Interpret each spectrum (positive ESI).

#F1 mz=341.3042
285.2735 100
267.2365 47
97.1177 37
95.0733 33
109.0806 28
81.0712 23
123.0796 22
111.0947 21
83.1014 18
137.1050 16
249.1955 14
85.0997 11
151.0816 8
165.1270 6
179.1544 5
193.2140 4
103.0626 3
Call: The ion is C21H41O3+. This scan alone may not settle the call. Much of the strong signal is not assigned to this ion. Observed at 11.8 min.

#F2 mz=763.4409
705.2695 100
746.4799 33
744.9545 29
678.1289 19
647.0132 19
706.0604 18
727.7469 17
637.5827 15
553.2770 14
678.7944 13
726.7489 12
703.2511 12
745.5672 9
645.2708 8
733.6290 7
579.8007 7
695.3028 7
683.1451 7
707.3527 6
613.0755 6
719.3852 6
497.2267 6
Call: Best ion formula, uncertain: C44H60N4NaO6+. Another ion of the same compound would help confirm this. Observed at 10.9 min.

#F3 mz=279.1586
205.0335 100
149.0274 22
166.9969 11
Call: The ion is C16H23O4+. This scan alone may not settle the call. Much of the strong signal is not assigned to this ion. Observed at 11.4 min.

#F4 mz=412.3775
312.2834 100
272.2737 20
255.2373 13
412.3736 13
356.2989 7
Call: The ion is C25H50NO3+. This scan alone may not settle the call. Observed at 12.8 min.

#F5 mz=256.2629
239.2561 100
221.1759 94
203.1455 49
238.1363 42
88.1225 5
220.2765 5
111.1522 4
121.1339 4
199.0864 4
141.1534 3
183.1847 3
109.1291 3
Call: Best ion formula, uncertain: C16H34NO+. Much of the strong signal is not assigned to this ion. Observed at 11.7 min.

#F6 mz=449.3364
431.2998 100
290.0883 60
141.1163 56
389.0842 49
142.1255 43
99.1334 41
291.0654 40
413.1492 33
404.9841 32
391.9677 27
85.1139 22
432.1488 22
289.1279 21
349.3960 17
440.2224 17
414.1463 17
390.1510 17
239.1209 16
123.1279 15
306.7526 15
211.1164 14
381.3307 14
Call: Best ion formula, uncertain: C26H45N2O4+. This scan alone may not settle the call. Much of the strong signal is not assigned to this ion. Observed at 13.4 min.

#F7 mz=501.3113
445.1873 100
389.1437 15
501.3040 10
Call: Best ion formula, uncertain: C30H46O4P+. This scan alone may not settle the call. Much of the strong signal is not assigned to this ion. Observed at 11.5 min.

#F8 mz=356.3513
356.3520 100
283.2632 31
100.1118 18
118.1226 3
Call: [M+H]+ of C22H45NO2; probably 2-(diethylamino)ethyl hexadecanoate, CCCCCCCCCCCCCCCC(=O)OCCN(CC)CC or a near isomer. Class: Fatty Acyls. Observed at 13.7 min.
Annotated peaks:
- m/z 100.1118 C6H14N+
- m/z 118.1226 C6H16NO+
- m/z 283.2632 C18H35O2+ (loss of C4H11N)
- m/z 356.3520 C22H46NO2+ (precursor)
Candidates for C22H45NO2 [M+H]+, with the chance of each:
- 2-(diethylamino)ethyl hexadecanoate, CCCCCCCCCCCCCCCC(=O)OCCN(CC)CC, p=0.75
- not listed, p=0.25

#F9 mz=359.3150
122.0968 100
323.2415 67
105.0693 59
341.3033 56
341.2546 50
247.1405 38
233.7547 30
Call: Best ion formula, uncertain: C21H43O4+. Observed at 11.8 min.

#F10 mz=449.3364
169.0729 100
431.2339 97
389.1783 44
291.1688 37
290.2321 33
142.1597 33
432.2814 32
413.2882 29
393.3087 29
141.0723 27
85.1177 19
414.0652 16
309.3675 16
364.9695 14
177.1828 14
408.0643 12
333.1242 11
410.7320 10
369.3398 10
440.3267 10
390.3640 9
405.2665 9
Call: Best ion formula, uncertain: C26H45N2O4+. This scan alone may not settle the call. Observed at 13.0 min.

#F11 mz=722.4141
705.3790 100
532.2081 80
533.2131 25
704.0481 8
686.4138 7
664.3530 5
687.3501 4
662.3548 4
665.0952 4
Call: Best ion formula, uncertain: C42H57N3NaO6+. This scan alone may not settle the call. Observed at 10.9 min.

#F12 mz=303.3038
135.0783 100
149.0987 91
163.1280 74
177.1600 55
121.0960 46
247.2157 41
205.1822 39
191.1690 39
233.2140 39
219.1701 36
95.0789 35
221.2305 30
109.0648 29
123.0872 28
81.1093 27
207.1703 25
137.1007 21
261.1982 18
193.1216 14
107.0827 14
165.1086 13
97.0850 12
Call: The ion is C22H39+. This scan alone may not settle the call. Much of the strong signal is not assigned to this ion. Observed at 13.9 min.

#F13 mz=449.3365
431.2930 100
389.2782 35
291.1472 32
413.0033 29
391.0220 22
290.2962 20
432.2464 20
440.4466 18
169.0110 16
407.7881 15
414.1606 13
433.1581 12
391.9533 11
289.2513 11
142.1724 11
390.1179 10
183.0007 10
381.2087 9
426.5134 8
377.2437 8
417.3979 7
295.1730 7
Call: Best ion formula, uncertain: C26H45N2O4+. This scan alone may not settle the call. Much of the strong signal is not assigned to this ion. Observed at 11.2 min.

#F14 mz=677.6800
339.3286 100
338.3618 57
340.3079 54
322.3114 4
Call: Best ion formula, uncertain: C44H87N2O2+. What was isolated is the M+2 isotope of that ion. Observed at 13.9 min.

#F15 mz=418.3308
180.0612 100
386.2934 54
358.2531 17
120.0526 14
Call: Best ion formula, uncertain: C26H44NO3+. This scan alone may not settle the call. Much of the strong signal is not assigned to this ion. Observed at 11.2 min.

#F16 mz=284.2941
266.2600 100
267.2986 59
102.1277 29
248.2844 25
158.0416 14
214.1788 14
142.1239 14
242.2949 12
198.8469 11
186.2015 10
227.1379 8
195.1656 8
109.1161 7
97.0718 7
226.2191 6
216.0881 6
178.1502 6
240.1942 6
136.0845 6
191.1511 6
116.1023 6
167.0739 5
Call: The ion is C18H38NO+. Observed at 13.7 min.

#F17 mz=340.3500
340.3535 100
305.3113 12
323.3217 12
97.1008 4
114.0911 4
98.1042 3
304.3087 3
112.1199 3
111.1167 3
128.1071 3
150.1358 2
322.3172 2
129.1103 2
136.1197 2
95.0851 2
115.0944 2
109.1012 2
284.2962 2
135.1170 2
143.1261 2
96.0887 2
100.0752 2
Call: By mass alone: 135.1170 C10H15+, 128.1071 C7H14NO+, 114.0911 C6H12NO+, 111.1167 C8H15+, 109.1012 C8H13+, 100.0752 C5H10NO+, 97.1008 C7H13+, 95.0851 C7H11+. Observed at 13.8 min.

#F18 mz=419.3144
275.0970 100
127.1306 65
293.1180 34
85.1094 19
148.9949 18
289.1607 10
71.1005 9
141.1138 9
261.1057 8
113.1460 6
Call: The ion is C26H43O4+. This scan alone may not settle the call. Much of the strong signal is not assigned to this ion. Observed at 13.7 min.

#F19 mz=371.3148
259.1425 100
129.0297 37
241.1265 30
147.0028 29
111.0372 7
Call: The ion is C22H43O4+. This scan alone may not settle the call. Much of the strong signal is not assigned to this ion. Observed at 11.9 min.

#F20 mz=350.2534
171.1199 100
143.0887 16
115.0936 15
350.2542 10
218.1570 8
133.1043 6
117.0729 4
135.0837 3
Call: Tentative formulas, best first: C18H40NOS2+, score 0.20. Observed at 11.2 min.

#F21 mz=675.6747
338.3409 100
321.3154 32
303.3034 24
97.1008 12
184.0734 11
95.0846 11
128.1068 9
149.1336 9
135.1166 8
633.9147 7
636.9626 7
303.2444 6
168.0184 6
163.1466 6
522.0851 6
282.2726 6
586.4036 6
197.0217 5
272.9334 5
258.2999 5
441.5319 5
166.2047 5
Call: Best ion formula, uncertain: C44H87N2O2+. Observed at 13.8 min.
Annotated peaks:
- m/z 95.0846 C7H11+
- m/z 97.1008 C7H13+
- m/z 128.1068 C7H14NO+
- m/z 135.1166 C10H15+
- m/z 303.3034 C22H39+
- m/z 321.3154 C22H41O+
- m/z 338.3409 C22H44NO+

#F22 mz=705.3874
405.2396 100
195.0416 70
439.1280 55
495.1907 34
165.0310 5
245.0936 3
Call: Tentative formulas, best first: C35H63O10P2+, score 0.34; C40H59NaO7P+, score 0.11. Observed at 12.2 min.

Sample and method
MS platform: LTQ Velos ETD
Study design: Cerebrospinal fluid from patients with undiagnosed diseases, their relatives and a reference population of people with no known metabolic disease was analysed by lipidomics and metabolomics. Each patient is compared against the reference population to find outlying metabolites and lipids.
Run type: pooled QC
Method: LC-MS/MS lipidomics, positive mode
Dataset: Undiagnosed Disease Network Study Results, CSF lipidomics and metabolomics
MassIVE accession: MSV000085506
